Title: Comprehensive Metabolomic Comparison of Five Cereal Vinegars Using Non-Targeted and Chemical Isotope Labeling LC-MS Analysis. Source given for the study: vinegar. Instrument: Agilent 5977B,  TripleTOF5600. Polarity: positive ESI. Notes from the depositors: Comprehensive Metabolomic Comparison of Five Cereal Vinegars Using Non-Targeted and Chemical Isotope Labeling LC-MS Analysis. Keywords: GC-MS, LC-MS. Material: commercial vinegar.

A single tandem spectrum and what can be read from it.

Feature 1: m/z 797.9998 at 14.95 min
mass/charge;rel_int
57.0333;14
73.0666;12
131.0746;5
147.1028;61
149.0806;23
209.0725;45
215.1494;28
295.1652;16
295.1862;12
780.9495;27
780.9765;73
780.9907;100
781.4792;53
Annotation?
Neutral losses: NH3 to 780.9765. By mass alone: 147.1028 C7H15O3+, 57.0333 C3H5O+.
